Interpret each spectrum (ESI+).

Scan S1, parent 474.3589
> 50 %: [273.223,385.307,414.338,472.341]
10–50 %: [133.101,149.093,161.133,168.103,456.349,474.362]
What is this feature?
Best ion formula, uncertain: C29H48NO4+. Retention time: 412 s.
Assigned peaks: 474.362 C29H48NO4+ precursor; 456.349 C29H46NO3+ (loss of H2O); 414.338 C27H44NO2+ (loss of C2H4O2); 385.307 C26H41O2+ (loss of C3H7NO2); 273.223 C19H29O+; 168.103 C9H14NO2+; 161.133 C12H17+; 133.101 C10H13+

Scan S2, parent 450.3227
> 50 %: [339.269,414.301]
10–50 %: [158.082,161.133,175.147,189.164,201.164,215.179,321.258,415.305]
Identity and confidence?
Likely Glycoursodeoxycholic acid, CC(CCC(=O)NCC(=O)O)C1CCC2C3C(O)CC4CC(O)CCC4(C)C3CCC12C (C26H43NO5, [M+H]+). Likely class: Steroids and steroid derivatives. Retention time: 435 s.
Assigned peaks: 414.301 C26H40NO3+ (loss of 2 H2O); 339.269 C24H35O+ (loss of C2H9NO4); 321.258 C24H33+ (loss of C2H11NO5); 215.179 C16H23+; 201.164 C15H21+; 189.164 C14H21+; 175.147 C13H19+; 161.133 C12H17+; 158.082 C7H12NO3+ from *C(C)CCC(=O)NCC(=O)O
Possible structures for C26H43NO5 [M+H]+ (probability): Glycoursodeoxycholic acid, CC(CCC(=O)NCC(=O)O)C1CCC2C3C(O)CC4CC(O)CCC4(C)C3CCC12C: 0.83; glycodeoxycholic acid, CC(CCC(=O)NCC(=O)O)C1CCC2C3CCC4CC(O)CCC4(C)C3CC(O)C12C: 0.03; something else: 0.14

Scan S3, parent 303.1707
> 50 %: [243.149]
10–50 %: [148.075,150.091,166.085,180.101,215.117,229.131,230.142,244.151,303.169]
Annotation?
[M+H]+ of C17H22N2O3; a weak lead is CCC1=C(C)C(=O)NC1=Cc1[nH]c(C)c(CCC(=O)O)c1C or something close to it. Likely class: Tetrapyrroles and derivatives. Retention time: 386 s.
Assigned peaks: 303.169 C17H23N2O3+ precursor; 243.149 C15H19N2O+ (loss of C2H4O2); 215.117 C13H15N2O+ (loss of C4H8O2); 180.101 C10H14NO2+ (loss of C7H9NO); 166.085 C9H12NO2+ (loss of C8H11NO); 150.091 C9H12NO+ (loss of C8H11NO2); 148.075 C9H10NO+ (loss of C8H13NO2)
Possible structures for C17H22N2O3 [M+H]+ (probability): CCC1=C(C)C(=O)NC1=Cc1[nH]c(C)c(CCC(=O)O)c1C: 0.29; CCC1=C(CC)C(=Cc2[nH]cc(CCC(=O)O)c2C)NC1=O: 0.05; CCC1=C(C)C(=O)NC1=Cc1cc(C)c(CCCC(=O)O)[nH]1: 0.04; something else: 0.62

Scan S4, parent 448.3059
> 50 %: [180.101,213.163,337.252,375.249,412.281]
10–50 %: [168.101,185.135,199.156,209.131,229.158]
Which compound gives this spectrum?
Best ion formula, uncertain: C26H42NO5+. Likely class: Steroids and steroid derivatives. Retention time: 384 s.
Assigned peaks: 412.281 C26H38NO3+ (loss of 2 H2O); 337.252 C24H33O+ (loss of C2H9NO4); 229.158 C16H21O+; 213.163 C16H21+; 209.131 C16H17+; 180.101 C10H14NO2+; 168.101 C9H14NO2+

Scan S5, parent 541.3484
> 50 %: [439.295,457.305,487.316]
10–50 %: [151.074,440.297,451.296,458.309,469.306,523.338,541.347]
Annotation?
Likely formula C28H48N2O8 ([M+H]+, ion C28H49N2O8+). Retention time: 377 s.
Assigned peaks: 541.347 C28H49N2O8+ precursor; 523.338 C28H47N2O7+ (loss of H2O); 487.316 C28H43N2O5+ (loss of 3 H2O); 469.306 C28H41N2O4+ (loss of H8O4); 457.305 C27H41N2O4+ (loss of CH8O4); 451.296 C28H39N2O3+ (loss of H10O5); 439.295 C27H39N2O3+ (loss of CH10O5); 151.074 C9H11O2+

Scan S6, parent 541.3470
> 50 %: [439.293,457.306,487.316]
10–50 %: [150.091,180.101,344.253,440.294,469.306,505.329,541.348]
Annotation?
Likely formula C28H48N2O8 ([M+H]+, ion C28H49N2O8+). Retention time: 375 s.
Assigned peaks: 541.348 C28H49N2O8+ precursor; 505.329 C28H45N2O6+ (loss of 2 H2O); 487.316 C28H43N2O5+ (loss of 3 H2O); 469.306 C28H41N2O4+ (loss of H8O4); 457.306 C27H41N2O4+ (loss of CH8O4); 180.101 C10H14NO2+; 150.091 C9H12NO+

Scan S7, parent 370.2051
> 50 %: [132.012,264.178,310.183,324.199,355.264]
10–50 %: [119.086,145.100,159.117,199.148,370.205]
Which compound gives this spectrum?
Best ion formula, uncertain: C19H32NO4S+. Retention time: 428 s.
Assigned peaks: 370.205 C19H32NO4S+ precursor; 324.199 C18H30NO2S+ (loss of CH2O2); 310.183 C17H28NO2S+ (loss of C2H4O2); 199.148 C15H19+ (loss of C4H13NO4S); 159.117 C12H15+; 145.100 C11H13+; 132.012 C4H6NO2S+; 119.086 C9H11+

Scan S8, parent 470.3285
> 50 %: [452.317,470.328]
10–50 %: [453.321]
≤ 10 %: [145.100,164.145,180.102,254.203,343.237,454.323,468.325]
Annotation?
Best ion formula, uncertain: C29H44NO4+. This scan alone may not settle the call. Retention time: 416 s.
Assigned peaks: 452.317 C29H42NO3+ (loss of H2O); 180.102 C10H14NO2+; 164.145 C11H18N+; 145.100 C11H13+

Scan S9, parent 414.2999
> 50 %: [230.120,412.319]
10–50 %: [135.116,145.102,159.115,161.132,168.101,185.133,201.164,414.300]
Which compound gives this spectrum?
Best ion formula, uncertain: C26H40NO3+. This scan alone may not settle the call. Retention time: 387 s.
Assigned peaks: 414.300 C26H40NO3+ precursor; 230.120 C14H16NO2+ (loss of C12H24O); 201.164 C15H21+; 185.133 C14H17+; 168.101 C9H14NO2+; 161.132 C12H17+; 145.102 C11H13+; 135.116 C10H15+

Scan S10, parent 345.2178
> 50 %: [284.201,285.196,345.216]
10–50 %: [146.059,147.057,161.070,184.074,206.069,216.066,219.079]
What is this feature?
Neutral losses: C2H4O2 to 285.196. Formula candidates: C20H29N2O3+, score 0.83. Top candidate: [M+H]+ of C20H28N2O3. Under C20H29N2O3+: assigned ions: 285.196 C18H25N2O+, 284.201 C19H26NO+, 219.079 C11H11N2O3+, 216.066 C12H10NO3+, 184.074 C12H10NO+, 161.070 C9H9N2O+, 147.057 C8H7N2O+, 146.059 C9H8NO+. Retention time: 435 s.

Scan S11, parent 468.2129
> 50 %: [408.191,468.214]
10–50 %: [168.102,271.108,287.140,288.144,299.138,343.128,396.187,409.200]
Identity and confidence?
Best ion formula, uncertain: C25H30N3O6+. This scan alone may not settle the call. Retention time: 380 s.
Assigned peaks: 468.214 C25H30N3O6+ precursor; 408.191 C23H26N3O4+ (loss of C2H4O2); 343.128 C18H19N2O5+ (loss of C7H11NO); 299.138 C17H19N2O3+ (loss of C8H11NO3); 287.140 C16H19N2O3+ (loss of C9H11NO3); 271.108 C15H15N2O3+ (loss of C10H15NO3); 168.102 C9H14NO2+

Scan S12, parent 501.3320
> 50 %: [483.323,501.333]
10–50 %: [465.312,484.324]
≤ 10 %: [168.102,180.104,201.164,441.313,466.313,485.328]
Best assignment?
Neutral losses: H2O to 483.323, 2 H2O to 465.312, C2H4O2 to 441.313. Formula candidates: C27H46N2NaO5+, score 0.17; C24H45N4O7+, score 0.11. Retention time: 395 s.

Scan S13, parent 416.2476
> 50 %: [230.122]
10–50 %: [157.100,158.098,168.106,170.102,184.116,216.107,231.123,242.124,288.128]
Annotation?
Best ion formula, uncertain: C21H38NO5S+. This scan alone may not settle the call. Retention time: 397 s.
Assigned peaks: 288.128 C13H22NO4S+ (loss of C8H16O); 242.124 C12H20NO2S+ (loss of C9H18O3); 230.122 C11H20NO2S+ (loss of C10H18O3); 216.107 C10H18NO2S+; 184.116 C10H18NS+; 170.102 C9H16NS+; 158.098 C11H12N+; 157.100 C12H13+

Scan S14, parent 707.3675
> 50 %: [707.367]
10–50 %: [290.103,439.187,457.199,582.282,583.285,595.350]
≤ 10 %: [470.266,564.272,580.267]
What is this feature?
Formula candidates: C38H51N4O9+, score 0.10. Retention time: 400 s.

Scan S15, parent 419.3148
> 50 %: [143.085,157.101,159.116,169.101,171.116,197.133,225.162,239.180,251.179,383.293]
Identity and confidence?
Composition C26H43O4+; not identified further. This scan alone may not settle the call. Retention time: 382 s.
Assigned peaks: 383.293 C26H39O2+ (loss of 2 H2O); 225.162 C17H21+ (loss of C9H22O4); 197.133 C15H17+; 171.116 C13H15+; 169.101 C13H13+; 159.116 C12H15+; 157.101 C12H13+; 143.085 C11H11+

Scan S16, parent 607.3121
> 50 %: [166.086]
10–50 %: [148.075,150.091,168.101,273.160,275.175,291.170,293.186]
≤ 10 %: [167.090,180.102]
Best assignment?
Best ion formula, uncertain: C33H43N4O7+. Likely class: Tetrapyrroles and derivatives. Retention time: 384 s.
Assigned peaks: 293.186 C16H25N2O3+; 275.175 C16H23N2O2+; 273.160 C16H21N2O2+; 180.102 C10H14NO2+; 168.101 C9H14NO2+; 166.086 C9H12NO2+; 150.091 C9H12NO+; 148.075 C9H10NO+

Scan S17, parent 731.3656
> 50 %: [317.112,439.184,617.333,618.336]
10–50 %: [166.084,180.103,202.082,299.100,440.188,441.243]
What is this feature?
No confident match or formula. Retention time: 415 s.

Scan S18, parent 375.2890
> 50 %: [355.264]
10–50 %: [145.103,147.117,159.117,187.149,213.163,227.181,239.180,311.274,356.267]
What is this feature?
Composition C24H39O3+; not identified further. Likely class: Steroids and steroid derivatives. Retention time: 430 s.
Assigned peaks: 311.274 C23H35+ (loss of CH2O2 + H2O); 227.181 C17H23+ (loss of C7H16O3); 213.163 C16H21+ (loss of C8H18O3); 187.149 C14H19+ (loss of C10H20O3); 159.117 C12H15+; 147.117 C11H15+; 145.103 C11H13+

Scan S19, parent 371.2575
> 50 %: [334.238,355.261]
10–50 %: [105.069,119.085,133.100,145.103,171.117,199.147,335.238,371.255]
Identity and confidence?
Best ion formula, uncertain: C24H35O3+. Retention time: 368 s.
Assigned peaks: 371.255 C24H35O3+ precursor; 335.238 C24H31O+ (loss of 2 H2O); 199.147 C15H19+ (loss of C9H16O3); 171.117 C13H15+; 145.103 C11H13+; 133.100 C10H13+; 119.085 C9H11+; 105.069 C8H9+

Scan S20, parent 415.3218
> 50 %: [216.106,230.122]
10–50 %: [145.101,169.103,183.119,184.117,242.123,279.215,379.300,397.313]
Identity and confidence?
Best ion formula, uncertain: C27H43O3+. Retention time: 405 s.
Assigned peaks: 397.313 C27H41O2+ (loss of H2O); 379.300 C27H39O+ (loss of 2 H2O); 183.119 C14H15+; 169.103 C13H13+; 145.101 C11H13+

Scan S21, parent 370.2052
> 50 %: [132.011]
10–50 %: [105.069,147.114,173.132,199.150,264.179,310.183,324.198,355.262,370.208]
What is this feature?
Best ion formula, uncertain: C19H32NO4S+. Retention time: 421 s.
Assigned peaks: 370.208 C19H32NO4S+ precursor; 324.198 C18H30NO2S+ (loss of CH2O2); 310.183 C17H28NO2S+ (loss of C2H4O2); 264.179 C16H26NS+ (loss of C3H6O4); 173.132 C13H17+ (loss of C6H15NO4S); 132.011 C4H6NO2S+; 105.069 C8H9+

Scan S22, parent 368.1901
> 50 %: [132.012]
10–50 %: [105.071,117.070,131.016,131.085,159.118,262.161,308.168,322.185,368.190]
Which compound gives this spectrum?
Likely formula C19H29NO4S ([M+H]+, ion C19H30NO4S+). Retention time: 400 s.
Assigned peaks: 368.190 C19H30NO4S+ precursor; 322.185 C18H28NO2S+ (loss of CH2O2); 308.168 C17H26NO2S+ (loss of C2H4O2); 159.118 C12H15+; 132.012 C4H6NO2S+; 131.085 C10H11+; 131.016 C5H7O2S+; 117.070 C9H9+; 105.071 C8H9+

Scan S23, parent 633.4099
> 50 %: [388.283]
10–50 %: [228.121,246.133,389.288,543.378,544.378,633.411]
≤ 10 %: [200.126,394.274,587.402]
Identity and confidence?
Formula candidates: C35H57N2O8+, score 0.16. Retention time: 392 s.

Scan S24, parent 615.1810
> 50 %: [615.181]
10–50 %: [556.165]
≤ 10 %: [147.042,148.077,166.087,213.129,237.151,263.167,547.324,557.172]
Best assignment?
No confident match or formula. Retention time: 432 s.

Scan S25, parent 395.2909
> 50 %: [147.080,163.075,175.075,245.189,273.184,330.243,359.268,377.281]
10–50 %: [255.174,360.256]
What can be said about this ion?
Best ion formula, uncertain: C22H39N2O4+. The call may need more than this one scan. Retention time: 377 s.
Assigned peaks: 377.281 C22H37N2O3+ (loss of H2O); 360.256 C22H34NO3+ (loss of H2O + NH3); 359.268 C22H35N2O2+ (loss of 2 H2O); 330.243 C21H32NO2+ (loss of CH7NO2); 273.184 C13H25N2O4+ (loss of C9H14); 255.174 C13H23N2O3+ (loss of C9H16O); 175.075 C11H11O2+; 163.075 C10H11O2+; 147.080 C10H11O+

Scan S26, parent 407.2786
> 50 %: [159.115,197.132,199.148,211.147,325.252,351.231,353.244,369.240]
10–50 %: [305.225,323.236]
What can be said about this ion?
Composition C24H39O5+; not identified further. Retention time: 369 s.
Assigned peaks: 353.244 C24H33O2+ (loss of 3 H2O); 325.252 C23H33O+ (loss of CH6O4); 323.236 C23H31O+ (loss of CH8O4); 305.225 C23H29+ (loss of CH10O5); 211.147 C16H19+ (loss of C8H20O5); 199.148 C15H19+; 197.132 C15H17+

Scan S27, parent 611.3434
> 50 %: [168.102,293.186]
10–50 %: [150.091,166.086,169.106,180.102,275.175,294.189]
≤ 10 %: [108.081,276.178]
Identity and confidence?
Best ion formula, uncertain: C33H47N4O7+. Retention time: 385 s.
Assigned peaks: 180.102 C10H14NO2+; 168.102 C9H14NO2+; 166.086 C9H12NO2+; 150.091 C9H12NO+; 108.081 C7H10N+

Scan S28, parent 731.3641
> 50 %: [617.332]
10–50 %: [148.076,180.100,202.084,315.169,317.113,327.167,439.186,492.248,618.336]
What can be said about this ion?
Unassigned. Retention time: 413 s.

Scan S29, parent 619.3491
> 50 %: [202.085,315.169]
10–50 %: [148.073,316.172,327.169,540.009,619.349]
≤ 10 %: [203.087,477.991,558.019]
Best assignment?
Likely Stercobilinogen, CCC1C(=O)NC(Cc2[nH]c(Cc3[nH]c(CC4NC(=O)C(C)C4CC)c(C)c3CCC(=O)O)c(CCC(=O)O)c2C)C1C (C33H48N4O6, [M+Na]+). Retention time: 446 s.
Possible structures for C33H48N4O6 [M+Na]+ (probability): Stercobilinogen, CCC1C(=O)NC(Cc2[nH]c(Cc3[nH]c(CC4NC(=O)C(C)C4CC)c(C)c3CCC(=O)O)c(CCC(=O)O)c2C)C1C: 0.71; something else: 0.29

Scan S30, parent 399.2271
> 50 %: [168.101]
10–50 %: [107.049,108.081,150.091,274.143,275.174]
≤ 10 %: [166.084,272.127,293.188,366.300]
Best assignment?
Likely formula C23H30N2O4 ([M+H]+, ion C23H31N2O4+). Retention time: 365 s.
Assigned peaks: 275.174 C16H23N2O2+ (loss of C7H8O2); 274.143 C16H20NO3+ (loss of C7H11NO); 272.127 C16H18NO3+ (loss of C7H13NO); 168.101 C9H14NO2+; 150.091 C9H12NO+; 108.081 C7H10N+; 107.049 C7H7O+

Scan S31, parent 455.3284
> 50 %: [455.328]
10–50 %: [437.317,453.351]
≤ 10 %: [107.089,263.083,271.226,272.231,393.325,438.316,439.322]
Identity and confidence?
Best ion formula, uncertain: C28H43N2O3+. This scan alone may not settle the call. Retention time: 446 s.
Assigned peaks: 455.328 C28H43N2O3+ precursor; 437.317 C28H41N2O2+ (loss of H2O); 393.325 C27H41N2+ (loss of CH2O3); 271.226 C16H31O3+ (loss of C12H12N2)

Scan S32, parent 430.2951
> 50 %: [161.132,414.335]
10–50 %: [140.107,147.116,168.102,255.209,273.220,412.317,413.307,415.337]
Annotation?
Composition C26H40NO4+; not identified further. This scan alone may not settle the call. Retention time: 386 s.
Assigned peaks: 273.220 C19H29O+ (loss of C7H11NO3); 255.209 C19H27+ (loss of C7H13NO4); 168.102 C9H14NO2+; 161.132 C12H17+; 147.116 C11H15+; 140.107 C8H14NO+

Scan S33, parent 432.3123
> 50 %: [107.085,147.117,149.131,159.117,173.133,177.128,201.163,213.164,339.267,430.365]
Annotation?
[M+H-H2O]+ of C26H43NO5; probably Glycoursodeoxycholic acid, CC(CCC(=O)NCC(=O)O)C1CCC2C3C(O)CC4CC(O)CCC4(C)C3CCC12C or a near isomer. Likely class: Steroids and steroid derivatives. Retention time: 436 s.
Assigned peaks: 339.267 C24H35O+ (loss of C2H7NO3); 213.164 C16H21+; 201.163 C15H21+; 177.128 C12H17O+; 173.133 C13H17+; 159.117 C12H15+; 149.131 C11H17+; 147.117 C11H15+; 107.085 C8H11+

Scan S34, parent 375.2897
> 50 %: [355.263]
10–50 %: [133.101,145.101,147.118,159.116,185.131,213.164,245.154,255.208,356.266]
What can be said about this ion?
Composition C24H39O3+; not identified further. Likely class: Steroids and steroid derivatives. Retention time: 429 s.
Assigned peaks: 245.154 C16H21O2+ (loss of C8H18O); 213.164 C16H21+ (loss of C8H18O3); 185.131 C14H17+ (loss of C10H22O3); 159.116 C12H15+; 147.118 C11H15+; 145.101 C11H13+; 133.101 C10H13+

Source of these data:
Organisms in the study include: Homo sapiens, Rattus norvegicus
Acquired on: maXis
Preparation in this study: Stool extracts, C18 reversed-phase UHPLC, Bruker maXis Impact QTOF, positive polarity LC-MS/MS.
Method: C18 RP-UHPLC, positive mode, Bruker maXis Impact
Material: stool
Title: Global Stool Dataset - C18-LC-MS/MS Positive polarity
Keywords: Stool
